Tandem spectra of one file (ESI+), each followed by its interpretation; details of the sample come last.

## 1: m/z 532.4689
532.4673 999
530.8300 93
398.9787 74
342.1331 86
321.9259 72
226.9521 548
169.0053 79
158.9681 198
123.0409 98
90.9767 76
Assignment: Ion formula C32H63NNaO3+; adduct and structure open. This ion alone may not settle the call. Retention 9.2 min.

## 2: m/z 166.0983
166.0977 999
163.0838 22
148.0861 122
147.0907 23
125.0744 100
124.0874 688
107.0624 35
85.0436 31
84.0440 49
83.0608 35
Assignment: C8H12N3O+; most likely C8H11N3O as [M+H]+. No structure assigned. Estimated probability 0.81. Retention 9.2 min.
Ranked candidates for C8H11N3O [M+H]+: N-(2,4-diaminophenyl)acetamide, CC(=O)Nc1ccc(N)cc1N: 6% | CC(=O)Nc1ccc(C)c(N)n1 (in silico): 5% | CC(=O)Nc1nc(N)ccc1C (in silico): 4% | CC(=O)Nc1cc(C)cc(N)n1 (in silico): 4% | something else: 81%
Peak formulas, by exact mass: 83.0608: C4H7N2+ (loss of C4H5NO) | 84.0440: C4H6NO+ (loss of C4H6N2) | 124.0874: C6H10N3+ (loss of C2H2O) | 148.0861: C8H10N3+ (loss of H2O) | 166.0977: C8H12N3O+ precursor

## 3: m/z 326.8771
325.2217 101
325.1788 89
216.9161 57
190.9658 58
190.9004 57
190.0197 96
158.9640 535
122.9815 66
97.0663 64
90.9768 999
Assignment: Probably not a sample metabolite as such: salt cluster ion, C2H4O4Cl2F3Na3K+. This scan alone may not settle the call. Estimated probability 0.92. Retention 9.2 min.

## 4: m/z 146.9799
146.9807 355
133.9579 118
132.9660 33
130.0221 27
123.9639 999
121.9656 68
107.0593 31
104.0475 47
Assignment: Reads as inorganic or metal-containing ion. Estimated probability 0.80. Retention 9.3 min.

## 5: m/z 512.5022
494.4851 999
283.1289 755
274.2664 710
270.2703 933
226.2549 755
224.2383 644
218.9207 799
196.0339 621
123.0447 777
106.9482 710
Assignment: Ion formula C32H66NO3+; adduct and structure open. This scan alone may not settle the call. Some main peaks are unassigned, so the spectrum may be mixed. Retention 9.3 min.

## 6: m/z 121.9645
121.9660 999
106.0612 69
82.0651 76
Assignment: Reads as inorganic or metal-containing ion. This scan alone may not settle the call. Estimated probability 0.63. Retention 9.4 min.

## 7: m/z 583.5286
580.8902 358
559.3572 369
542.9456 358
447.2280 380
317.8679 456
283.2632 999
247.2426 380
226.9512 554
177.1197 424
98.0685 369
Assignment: Ion formula probably C36H71O5+. Some main peaks are unassigned, so the spectrum may be mixed. Retention 9.4 min.

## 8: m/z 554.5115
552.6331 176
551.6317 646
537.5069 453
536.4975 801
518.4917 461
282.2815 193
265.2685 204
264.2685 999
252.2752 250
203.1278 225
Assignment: C34H68NO4+; most likely C34H67NO4 as [M+H]+. No structure assigned. Retention 9.4 min.

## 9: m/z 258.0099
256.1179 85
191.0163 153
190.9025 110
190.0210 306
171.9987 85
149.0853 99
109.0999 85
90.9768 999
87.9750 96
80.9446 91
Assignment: Reads as inorganic or metal-containing ion. This scan alone may not settle the call. Estimated probability 0.53. Retention 9.4 min.

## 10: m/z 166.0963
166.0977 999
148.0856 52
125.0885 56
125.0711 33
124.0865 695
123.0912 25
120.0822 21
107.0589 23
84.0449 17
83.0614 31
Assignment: C8H12N3O+; most likely C8H11N3O as [M+H]+. No structure assigned. Estimated probability 0.88. Retention 9.5 min.
Ranked candidates for C8H11N3O [M+H]+: CC(=O)Nc1ccc(C)c(N)n1 (in silico): 8% | CC(=O)Nc1cc(C)cc(N)n1 (in silico): 4% | CC(=O)Nc1nc(N)ccc1C (in silico): 3% | something else: 85%
Peak formulas, by exact mass: 83.0614: C4H7N2+ (loss of C4H5NO) | 124.0865: C6H10N3+ (loss of C2H2O) | 125.0711: C6H9N2O+ (loss of C2H3N) | 166.0977: C8H12N3O+ precursor

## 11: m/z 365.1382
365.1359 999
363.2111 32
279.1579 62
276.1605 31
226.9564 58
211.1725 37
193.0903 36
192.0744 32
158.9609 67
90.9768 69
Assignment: Ion formula probably C20H22NaO5+. This scan alone may not settle the call. Retention 9.5 min.

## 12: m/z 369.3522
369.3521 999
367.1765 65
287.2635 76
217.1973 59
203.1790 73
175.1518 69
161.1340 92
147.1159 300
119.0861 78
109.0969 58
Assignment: [M+H-H2O]+ of C27H46O; a weak lead is Cholesterol, CC(C)CCCC(C)C1CCC2C3CC=C4CC(O)CCC4(C)C3CCC12C or something close to it. Retention 9.5 min.

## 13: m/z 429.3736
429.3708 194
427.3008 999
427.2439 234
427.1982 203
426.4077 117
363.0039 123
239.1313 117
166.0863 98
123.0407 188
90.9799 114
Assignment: Ion formula C29H49O2+; adduct and structure open. This scan alone may not settle the call. Some main peaks are unassigned, so the spectrum may be mixed. Retention 9.5 min.

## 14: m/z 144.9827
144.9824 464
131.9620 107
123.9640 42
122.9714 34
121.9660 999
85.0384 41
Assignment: Reads as inorganic or metal-containing ion. Estimated probability 0.80. Retention 9.6 min.

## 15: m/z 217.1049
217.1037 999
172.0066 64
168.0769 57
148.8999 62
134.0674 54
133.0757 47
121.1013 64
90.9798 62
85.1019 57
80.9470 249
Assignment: Reads as inorganic or metal-containing ion. This scan alone may not settle the call. Estimated probability 0.78. Retention 9.6 min.

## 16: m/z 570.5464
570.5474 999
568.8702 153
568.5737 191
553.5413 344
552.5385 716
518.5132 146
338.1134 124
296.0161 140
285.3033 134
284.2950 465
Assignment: Ion formula probably C35H72NO4+. Retention 9.6 min.

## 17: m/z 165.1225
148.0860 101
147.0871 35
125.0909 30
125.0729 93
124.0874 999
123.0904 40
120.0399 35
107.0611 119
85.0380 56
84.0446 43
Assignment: C9H14N3+; most likely C9H13N3 as [M+H]+. No structure assigned. The selected precursor is its M+1 isotope peak. Estimated probability 0.74. Retention 9.6 min.

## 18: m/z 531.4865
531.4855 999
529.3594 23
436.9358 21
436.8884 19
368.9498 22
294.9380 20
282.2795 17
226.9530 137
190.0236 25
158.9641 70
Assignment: Ion formula C32H64N2NaO2+; adduct and structure open. This ion alone may not settle the call. Retention 9.6 min.

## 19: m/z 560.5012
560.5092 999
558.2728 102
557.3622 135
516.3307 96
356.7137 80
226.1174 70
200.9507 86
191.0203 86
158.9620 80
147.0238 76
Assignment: Ion formula probably C36H66NO3+. This scan alone may not settle the call. Retention 9.7 min.

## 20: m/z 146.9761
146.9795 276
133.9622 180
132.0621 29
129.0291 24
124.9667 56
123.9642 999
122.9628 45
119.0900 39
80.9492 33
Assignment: Reads as inorganic or metal-containing ion. Estimated probability 0.80. Retention 9.7 min.

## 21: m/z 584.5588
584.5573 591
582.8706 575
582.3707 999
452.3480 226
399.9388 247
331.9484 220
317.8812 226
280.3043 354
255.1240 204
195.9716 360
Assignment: Ion formula probably C36H74NO4+. This scan alone may not settle the call. Some main peaks are unassigned, so the spectrum may be mixed. Retention 9.8 min.

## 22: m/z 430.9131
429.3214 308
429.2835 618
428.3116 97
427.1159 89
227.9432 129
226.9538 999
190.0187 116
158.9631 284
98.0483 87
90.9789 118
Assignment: No formula scored well. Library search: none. Retention 9.8 min.

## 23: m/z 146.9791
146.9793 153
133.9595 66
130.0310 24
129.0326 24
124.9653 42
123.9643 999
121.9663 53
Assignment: Reads as inorganic or metal-containing ion. Estimated probability 0.80. Retention 9.8 min.

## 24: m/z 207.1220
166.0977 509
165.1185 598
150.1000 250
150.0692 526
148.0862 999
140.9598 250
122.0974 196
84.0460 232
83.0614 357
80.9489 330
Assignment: Low-mass fragments fit 83.0614 C4H7N2+. No formula scored well. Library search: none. Retention 9.9 min.

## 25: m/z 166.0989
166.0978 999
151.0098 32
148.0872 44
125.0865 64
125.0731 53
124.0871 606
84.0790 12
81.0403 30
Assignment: C8H12N3O+; most likely C8H11N3O as [M+H]+. No structure assigned. This scan alone may not settle the call. Estimated probability 0.72. Retention 10.1 min.
Peak formulas, by exact mass: 124.0871: C6H10N3+ (loss of C2H2O) | 148.0872: C8H10N3+ (loss of H2O) | 166.0978: C8H12N3O+ precursor

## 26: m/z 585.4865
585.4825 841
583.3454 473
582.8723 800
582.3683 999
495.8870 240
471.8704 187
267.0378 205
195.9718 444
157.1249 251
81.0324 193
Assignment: Ion formula probably C36H66NaO4+. This scan alone may not settle the call. Some main peaks are unassigned, so the spectrum may be mixed. Retention 10.1 min.

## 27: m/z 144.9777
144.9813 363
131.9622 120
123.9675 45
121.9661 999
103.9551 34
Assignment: Reads as inorganic or metal-containing ion. Estimated probability 0.80. Retention 10.1 min.

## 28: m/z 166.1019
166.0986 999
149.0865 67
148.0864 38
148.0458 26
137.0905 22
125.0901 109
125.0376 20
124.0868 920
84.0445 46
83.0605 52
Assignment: No formula scored well. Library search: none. Retention 10.2 min.

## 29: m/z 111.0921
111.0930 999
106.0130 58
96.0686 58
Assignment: Ion formula probably C6H11N2+. This scan alone may not settle the call. Estimated probability 0.79. Retention 10.2 min.

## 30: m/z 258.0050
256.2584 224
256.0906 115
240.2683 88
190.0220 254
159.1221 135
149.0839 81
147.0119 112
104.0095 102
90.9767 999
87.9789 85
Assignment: Reads as inorganic or metal-containing ion. This scan alone may not settle the call. Estimated probability 0.56. Retention 10.2 min.

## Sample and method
Sample origin: Homo sapiens
Acquired on: impact
Run details: clinical group: healthy; time: day 12; method: C18 reverse phase, ESI positive, Maxis Impact HD; material: feces; extract: ethanol-water (9:1)
Study: Malawi Legume Study
Keywords: Stool, metabolomics
MassIVE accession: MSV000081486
